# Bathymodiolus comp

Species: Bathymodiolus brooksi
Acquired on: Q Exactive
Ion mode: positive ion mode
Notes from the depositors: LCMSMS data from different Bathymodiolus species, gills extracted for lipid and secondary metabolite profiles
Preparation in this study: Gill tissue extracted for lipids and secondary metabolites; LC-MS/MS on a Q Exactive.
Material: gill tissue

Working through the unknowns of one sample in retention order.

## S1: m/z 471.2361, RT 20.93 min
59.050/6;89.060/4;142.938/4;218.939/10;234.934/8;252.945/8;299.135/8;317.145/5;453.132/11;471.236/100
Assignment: Low-mass fragments fit 89.060 C4H9O2+.

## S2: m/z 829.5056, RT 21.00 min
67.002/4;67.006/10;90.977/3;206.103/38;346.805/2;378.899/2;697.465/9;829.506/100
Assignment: Tentatively Telithromycin, CCC1OC(=O)C(C)C(=O)C(C)C(OC2OC(C)CC(N(C)C)C2O)C(C)(OC)CC(C)C(=O)C(C)C2N(CCCCn3cnc(-c4cccnc4)c3)C(=O)OC12C (C43H65N5O10, [M+NH4]+).
Assigned peaks: 67.006: C3HNO+• | 829.506: C43H69N6O10+ (precursor)

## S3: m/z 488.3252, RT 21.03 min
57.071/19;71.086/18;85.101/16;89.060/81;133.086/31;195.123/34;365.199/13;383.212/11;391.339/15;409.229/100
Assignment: Low-mass fragments fit 133.086 C6H13O3+, 89.060 C4H9O2+, 85.101 C6H13+, 71.086 C5H11+.

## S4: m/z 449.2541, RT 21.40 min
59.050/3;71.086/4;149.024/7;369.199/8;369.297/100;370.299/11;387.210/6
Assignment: Ranked ion formulas (unconfirmed): C20H42NaO7S+ 0.08.

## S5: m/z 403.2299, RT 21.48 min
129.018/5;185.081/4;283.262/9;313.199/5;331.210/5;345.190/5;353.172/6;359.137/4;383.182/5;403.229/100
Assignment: No annotation.

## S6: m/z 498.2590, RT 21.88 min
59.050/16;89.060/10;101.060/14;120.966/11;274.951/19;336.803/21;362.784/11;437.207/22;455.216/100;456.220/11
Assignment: The ion is C23H42NNaO7P+.

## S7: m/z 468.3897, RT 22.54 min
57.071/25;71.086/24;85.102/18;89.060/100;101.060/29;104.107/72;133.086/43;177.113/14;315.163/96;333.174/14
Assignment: Best ion formula, uncertain: C24H54NO7+. Class: Organooxygen compounds.
Assigned peaks: 57.071: C4H9+ | 71.086: C5H11+ | 85.102: C6H13+ | 101.060: C5H9O2+

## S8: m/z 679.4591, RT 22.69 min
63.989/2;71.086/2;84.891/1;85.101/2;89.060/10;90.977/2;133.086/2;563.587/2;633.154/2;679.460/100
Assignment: [M+Na]+ of C33H68O12, probably PPG (11), CC(O)COC(C)COC(C)COC(C)COC(C)COC(C)COC(C)COC(C)COC(C)COC(C)COC(C)CO. Another ion of the same compound would help confirm this.
Assigned peaks: 71.086: C5H11+ | 85.101: C6H13+ | 89.060: C4H9O2+ (*COC(C)CO) | 133.086: C6H13O3+ | 679.460: C33H68NaO12+ (precursor)

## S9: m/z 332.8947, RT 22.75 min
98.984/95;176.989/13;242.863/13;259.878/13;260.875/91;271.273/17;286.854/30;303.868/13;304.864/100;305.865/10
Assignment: Likely inorganic or metal-containing ion.

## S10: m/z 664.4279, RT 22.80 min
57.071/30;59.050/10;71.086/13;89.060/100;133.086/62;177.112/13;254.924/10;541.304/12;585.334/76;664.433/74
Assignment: Best ion formula, uncertain: C30H66NO12S+.
Assigned peaks: 57.071: C4H9+ | 59.050: C3H7O+ | 71.086: C5H11+ | 89.060: C4H9O2+ | 133.086: C6H13O3+ | 177.112: C8H17O4+ | 664.433: C30H66NO12S+ (precursor)
Chance of each structure for C30H62O12S [M+NH4]+: CCCCCCCCCCCCCCOCCOCCOCCOCCOCCOCCOCCOCCOS(=O)(=O)O, p=45% | none of these, p=55%

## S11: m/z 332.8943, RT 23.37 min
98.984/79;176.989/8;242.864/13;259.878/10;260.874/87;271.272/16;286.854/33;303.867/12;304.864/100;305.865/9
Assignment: Likely inorganic or metal-containing ion.

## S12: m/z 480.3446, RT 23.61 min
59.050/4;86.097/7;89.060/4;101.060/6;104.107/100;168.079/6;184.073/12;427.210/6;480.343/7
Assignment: Ion C24H51NO6P+, likely [M+H]+ of C24H50NO6P; structure open. Class: Glycerophospholipids.
Assigned peaks: 59.050: C3H7O+ | 86.097: C5H12N+ | 101.060: C5H9O2+ | 104.107: C5H14NO+ | 168.079: C5H15NO3P+ | 184.073: C5H15NO4P+ | 480.343: C24H51NO6P+ (precursor)

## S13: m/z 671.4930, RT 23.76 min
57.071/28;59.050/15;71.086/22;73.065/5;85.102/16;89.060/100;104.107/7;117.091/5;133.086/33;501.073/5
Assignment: [M+H]+ of C34H70O12; a weak lead is CCCCCCCCCCCCOCCOCCOCCOCCOCCOCCOCCOCCOCCOCCOCCO or something close to it. Class: Organooxygen compounds.
Assigned peaks: 57.071: C4H9+ | 59.050: C3H7O+ | 71.086: C5H11+ | 73.065: C4H9O+ | 85.102: C6H13+ | 89.060: C4H9O2+ | 117.091: C6H13O2+ | 133.086: C6H13O3+
Chance of each structure for C34H70O12 [M+H]+: CCCCCCCCCCCCOCCOCCOCCOCCOCCOCCOCCOCCOCCOCCOCCO, p=52% | none of these, p=48%

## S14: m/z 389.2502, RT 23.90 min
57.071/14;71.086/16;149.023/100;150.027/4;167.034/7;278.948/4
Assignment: Low-mass fragments fit 71.086 C5H11+. Ranked ion formulas (unconfirmed): C18H38NaO7+ 0.19.

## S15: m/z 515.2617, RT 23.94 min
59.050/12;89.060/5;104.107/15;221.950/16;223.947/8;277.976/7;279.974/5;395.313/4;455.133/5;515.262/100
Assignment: Low-mass fragments fit 104.107 C5H14NO+, 89.060 C4H9O2+, 59.050 C3H7O+.

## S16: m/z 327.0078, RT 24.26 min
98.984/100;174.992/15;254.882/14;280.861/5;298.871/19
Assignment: Best ion formula, uncertain: C9H19Cl3O4P+. Class: Organic phosphoric acids and derivatives.
Chance of each structure for C9H18Cl3O4P [M+H]+: Tris(1-chloro-2-propyl)phosphate, CC(CCl)OP(=O)(OC(C)CCl)OC(C)CCl, p=22% | none of these, p=78%

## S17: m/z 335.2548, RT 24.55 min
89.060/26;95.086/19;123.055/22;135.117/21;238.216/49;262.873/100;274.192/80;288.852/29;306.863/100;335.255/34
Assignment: Low-mass fragments fit 135.117 C10H15+, 123.055 C6H7N2O+, 95.086 C7H11+, 89.060 C4H9O2+.

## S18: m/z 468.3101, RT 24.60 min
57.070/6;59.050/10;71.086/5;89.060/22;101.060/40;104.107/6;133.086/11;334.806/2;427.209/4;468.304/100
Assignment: Low-mass fragments fit 104.107 C5H14NO+, 101.060 C5H9O2+, 89.060 C4H9O2+, 71.086 C5H11+, 57.070 C4H9+.

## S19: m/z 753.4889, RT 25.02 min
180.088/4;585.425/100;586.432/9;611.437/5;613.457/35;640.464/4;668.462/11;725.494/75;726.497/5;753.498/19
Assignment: Losses from the precursor: CO to 725.494. Ranked ion formulas (unconfirmed): C40H69N2O11+ 0.19.

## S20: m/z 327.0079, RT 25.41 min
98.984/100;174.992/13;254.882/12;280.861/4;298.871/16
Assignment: Best ion formula, uncertain: C9H19Cl3O4P+. Class: Organic phosphoric acids and derivatives.
Chance of each structure for C9H18Cl3O4P [M+H]+: Tris(1-chloro-2-propyl)phosphate, CC(CCl)OP(=O)(OC(C)CCl)OC(C)CCl, p=22% | none of these, p=78%

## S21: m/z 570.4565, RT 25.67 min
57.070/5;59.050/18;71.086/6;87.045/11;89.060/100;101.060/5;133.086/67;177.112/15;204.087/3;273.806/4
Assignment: Best ion formula, uncertain: C29H64NO9+.
Assigned peaks: 57.070: C4H9+ | 59.050: C3H7O+ | 71.086: C5H11+ | 87.045: C4H7O2+ | 89.060: C4H9O2+ | 101.060: C5H9O2+ | 133.086: C6H13O3+ | 177.112: C8H17O4+
Chance of each structure for C29H60O9 [M+NH4]+: CCCCCCCCCCCCCOCCOCCOCCOCCOCCOCCOCCOCCO, p=13% | CCCCCCCCCCCCOCC(C)OCCOCCOCCOCCOCCOCCOCCO, p=4% | none of these, p=83%

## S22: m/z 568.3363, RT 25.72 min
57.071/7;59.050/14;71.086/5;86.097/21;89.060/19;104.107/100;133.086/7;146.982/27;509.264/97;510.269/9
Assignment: Ion C28H52NNaO7P+, likely [M+Na]+ of C28H52NO7P; structure open. Class: Glycerophospholipids.
Assigned peaks: 57.071: C4H9+ | 59.050: C3H7O+ | 71.086: C5H11+ | 86.097: C5H12N+ | 104.107: C5H14NO+ | 146.982: C2H5NaO4P+ | 509.264: C25H43NaO7P+ (loss of C3H9N)

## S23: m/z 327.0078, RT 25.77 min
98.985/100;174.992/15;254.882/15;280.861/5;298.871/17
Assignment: Best ion formula, uncertain: C9H19Cl3O4P+.

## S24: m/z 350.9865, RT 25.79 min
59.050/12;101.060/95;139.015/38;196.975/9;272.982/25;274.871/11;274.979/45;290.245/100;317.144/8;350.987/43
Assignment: Low-mass fragments fit 101.060 C5H9O2+, 59.050 C3H7O+.

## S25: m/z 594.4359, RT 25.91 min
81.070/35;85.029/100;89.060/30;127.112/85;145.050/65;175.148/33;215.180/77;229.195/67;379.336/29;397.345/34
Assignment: Best ion formula, uncertain: C34H60NO7+. A better scan would help confirm this.
Assigned peaks: 81.070: C6H9+ | 85.029: C4H5O2+ | 127.112: C8H15O+ | 145.050: C6H9O4+ | 175.148: C13H19+ | 215.180: C16H23+ | 229.195: C17H25+

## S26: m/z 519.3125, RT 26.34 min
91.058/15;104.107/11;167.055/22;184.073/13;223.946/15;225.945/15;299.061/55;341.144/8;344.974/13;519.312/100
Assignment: Likely siloxane background ion.

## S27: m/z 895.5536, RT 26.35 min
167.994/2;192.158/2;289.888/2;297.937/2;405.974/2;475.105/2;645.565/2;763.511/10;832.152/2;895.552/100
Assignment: Best ion formula, uncertain: C50H80NaO12+.

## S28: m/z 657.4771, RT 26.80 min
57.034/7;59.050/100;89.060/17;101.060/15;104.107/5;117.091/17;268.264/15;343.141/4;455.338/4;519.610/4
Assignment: [M+H]+ of C33H68O12, probably PPG (11), CC(O)COC(C)COC(C)COC(C)COC(C)COC(C)COC(C)COC(C)COC(C)COC(C)COC(C)CO. Class: Organooxygen compounds.
Assigned peaks: 57.034: C3H5O+ | 59.050: C3H7O+ | 89.060: C4H9O2+ (*COC(C)CO) | 101.060: C5H9O2+ | 117.091: C6H13O2+
Chance of each structure for C33H68O12 [M+H]+: PPG (11), CC(O)COC(C)COC(C)COC(C)COC(C)COC(C)COC(C)COC(C)COC(C)COC(C)COC(C)CO, p=89% | none of these, p=11%

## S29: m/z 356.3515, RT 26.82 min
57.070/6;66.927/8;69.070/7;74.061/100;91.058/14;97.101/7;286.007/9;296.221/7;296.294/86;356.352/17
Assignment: Ion C22H46NO2+, likely [M+H]+ of C22H45NO2; structure open.
Assigned peaks: 57.070: C4H9+ | 69.070: C5H9+ | 74.061: C3H8NO+ | 97.101: C7H13+ | 356.352: C22H46NO2+ (precursor)

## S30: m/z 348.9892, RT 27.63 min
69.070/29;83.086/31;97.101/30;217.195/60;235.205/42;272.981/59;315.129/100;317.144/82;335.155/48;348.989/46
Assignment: Best ion formula, uncertain: C9H18Cl3NaO4P+. Some main peaks are unassigned, so the spectrum may be mixed.

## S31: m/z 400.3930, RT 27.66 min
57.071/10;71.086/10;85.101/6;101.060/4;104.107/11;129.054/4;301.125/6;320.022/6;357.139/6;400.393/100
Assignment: Low-mass fragments fit 104.107 C5H14NO+, 101.060 C5H9O2+, 85.101 C6H13+, 71.086 C5H11+.

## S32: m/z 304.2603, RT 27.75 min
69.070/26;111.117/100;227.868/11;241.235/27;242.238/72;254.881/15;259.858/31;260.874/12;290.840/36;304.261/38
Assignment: Low-mass fragments fit 111.117 C8H15+, 69.070 C5H9+.

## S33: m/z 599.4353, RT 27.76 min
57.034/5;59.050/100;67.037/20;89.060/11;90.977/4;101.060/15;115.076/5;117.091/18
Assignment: [M+H]+ of C30H62O11; a weak lead is CC(O)COC(C)COC(C)COC(C)COC(C)COCC(C)OCC(C)OCC(C)OCC(C)OCC(C)O or something close to it. Class: Organooxygen compounds.
Assigned peaks: 57.034: C3H5O+ | 59.050: C3H7O+ | 89.060: C4H9O2+ | 101.060: C5H9O2+ | 115.076: C6H11O2+ | 117.091: C6H13O2+
Chance of each structure for C30H62O11 [M+H]+: PPG (10), CC(O)COC(C)COC(C)COC(C)COC(C)COC(C)COC(C)COC(C)COC(C)COC(C)CO, p=30% | CC(O)COC(C)COC(C)COC(C)COC(C)COCC(C)OCC(C)OCC(C)OCC(C)OCC(C)O, p=13% | none of these, p=57%

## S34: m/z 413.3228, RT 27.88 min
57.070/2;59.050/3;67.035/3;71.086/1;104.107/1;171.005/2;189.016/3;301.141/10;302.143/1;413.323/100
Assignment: Best ion formula, uncertain: C22H46NaO5+. Another ion of the same compound would help confirm this.
